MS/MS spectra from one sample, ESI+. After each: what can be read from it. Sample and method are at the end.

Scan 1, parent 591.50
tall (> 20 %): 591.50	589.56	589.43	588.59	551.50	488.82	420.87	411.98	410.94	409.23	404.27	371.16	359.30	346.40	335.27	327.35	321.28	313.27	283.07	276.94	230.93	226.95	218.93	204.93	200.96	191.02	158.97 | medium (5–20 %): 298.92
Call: Likely inorganic or metal-containing ion. It comes off at 775 s.

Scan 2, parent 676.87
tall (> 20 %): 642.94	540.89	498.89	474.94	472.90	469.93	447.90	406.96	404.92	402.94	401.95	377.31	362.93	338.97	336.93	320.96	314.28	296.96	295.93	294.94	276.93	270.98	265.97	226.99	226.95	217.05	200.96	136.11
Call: Likely inorganic or metal-containing ion. It comes off at 777 s.

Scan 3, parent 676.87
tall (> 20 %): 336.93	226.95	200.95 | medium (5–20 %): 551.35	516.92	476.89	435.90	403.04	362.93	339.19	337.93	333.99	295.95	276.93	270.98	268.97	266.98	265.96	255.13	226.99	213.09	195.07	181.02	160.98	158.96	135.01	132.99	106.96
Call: Likely inorganic or metal-containing ion. It comes off at 779 s.

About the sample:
Organism or sample type: Homo sapiens
Acquired on: maXis
Study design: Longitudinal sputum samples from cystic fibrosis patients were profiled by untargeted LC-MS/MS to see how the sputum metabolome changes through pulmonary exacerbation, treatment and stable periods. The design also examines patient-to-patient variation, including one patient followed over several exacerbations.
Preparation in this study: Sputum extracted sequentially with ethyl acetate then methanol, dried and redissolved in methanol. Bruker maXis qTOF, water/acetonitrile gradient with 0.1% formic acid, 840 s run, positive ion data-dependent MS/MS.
Run details: material: sputum; clinical group: cystic fibrosis; extract: ethyl acetate then methanol; method: Bruker maXis qTOF, positive mode, LC-MS/MS
Data set: CF Sputum Samples Exacerbation Longitudinal
